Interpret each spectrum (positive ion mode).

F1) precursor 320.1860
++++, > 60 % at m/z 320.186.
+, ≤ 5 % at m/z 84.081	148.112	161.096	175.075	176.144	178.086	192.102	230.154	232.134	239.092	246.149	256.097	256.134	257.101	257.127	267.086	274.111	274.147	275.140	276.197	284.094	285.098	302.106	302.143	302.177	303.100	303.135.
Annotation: Ion formula C18H26NO4+; adduct and structure open. This scan alone may not settle the call. It comes off at 188 s.

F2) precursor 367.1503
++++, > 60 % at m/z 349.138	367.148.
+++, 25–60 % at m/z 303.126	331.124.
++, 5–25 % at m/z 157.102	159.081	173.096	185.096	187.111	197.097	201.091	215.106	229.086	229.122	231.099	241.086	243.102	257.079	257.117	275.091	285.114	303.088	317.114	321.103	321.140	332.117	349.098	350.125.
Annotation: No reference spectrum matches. Formula: undetermined. Losses from the precursor: NH3 to 350.125. Low-mass fragments fit 157.102 C12H13+. It comes off at 188 s.

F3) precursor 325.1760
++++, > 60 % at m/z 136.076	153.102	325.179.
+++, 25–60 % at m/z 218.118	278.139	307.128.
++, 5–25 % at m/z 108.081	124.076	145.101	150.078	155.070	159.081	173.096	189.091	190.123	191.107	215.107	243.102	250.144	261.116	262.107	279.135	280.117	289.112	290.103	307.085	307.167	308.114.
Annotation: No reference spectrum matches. Formula: undetermined. Losses from the precursor: H2O to 307.167, C2H6O to 279.135, C2H5NO2 to 250.144. Low-mass fragments fit 155.070 C8H11O3+, 153.102 C8H13N2O+, 150.078 C6H8N5+, 145.101 C11H13+, 136.076 C8H10NO+, 124.076 C7H10NO+, 108.081 C7H10N+. It comes off at 188 s.

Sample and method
Source given for the study: environmental samples
MS platform: Q Exactive
Preparation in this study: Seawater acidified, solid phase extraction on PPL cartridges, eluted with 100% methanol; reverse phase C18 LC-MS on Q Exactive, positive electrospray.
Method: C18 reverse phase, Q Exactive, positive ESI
Extract: solid phase extraction (PPL), methanol
Material: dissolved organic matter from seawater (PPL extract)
Study: Lab ETNP 2017 and 2018
